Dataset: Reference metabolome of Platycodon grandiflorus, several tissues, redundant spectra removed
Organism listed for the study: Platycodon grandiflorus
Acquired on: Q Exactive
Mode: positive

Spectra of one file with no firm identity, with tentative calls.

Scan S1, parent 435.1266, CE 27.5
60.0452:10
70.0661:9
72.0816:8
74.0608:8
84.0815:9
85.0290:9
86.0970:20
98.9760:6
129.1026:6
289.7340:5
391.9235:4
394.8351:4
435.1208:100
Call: Small ions: 129.1026 C6H13N2O+, 86.0970 C5H12N+, 85.0290 C4H5O2+. Possible markers: 86.0970 (leucine or isoleucine immonium). No formula scored well. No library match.

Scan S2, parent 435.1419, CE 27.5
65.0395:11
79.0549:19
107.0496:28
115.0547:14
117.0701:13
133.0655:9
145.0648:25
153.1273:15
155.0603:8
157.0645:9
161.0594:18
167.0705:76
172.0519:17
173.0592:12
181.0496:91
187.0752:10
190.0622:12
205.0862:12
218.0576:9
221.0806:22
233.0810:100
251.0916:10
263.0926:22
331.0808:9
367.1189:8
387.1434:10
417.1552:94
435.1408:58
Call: Small ions: 153.1273 C10H17O+, 145.0648 C10H9O+, 117.0701 C9H9+, 115.0547 C9H7+, 107.0496 C7H7O+, 79.0549 C6H7+. No formula scored well. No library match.

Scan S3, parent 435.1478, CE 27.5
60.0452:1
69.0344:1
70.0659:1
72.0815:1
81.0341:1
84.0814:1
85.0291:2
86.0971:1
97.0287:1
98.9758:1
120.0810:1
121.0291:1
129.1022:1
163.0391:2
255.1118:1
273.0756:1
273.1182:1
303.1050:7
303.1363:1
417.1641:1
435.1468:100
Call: Losses from the precursor: C5H8O4 to 303.1050. Small ions: 129.1022 C6H13N2O+, 120.0810 C8H10N+, 97.0287 C5H5O2+, 86.0971 C5H12N+, 85.0291 C4H5O2+, 84.0814 C5H10N+, 81.0341 C5H5O+, 72.0815 C4H10N+. No formula scored well. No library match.
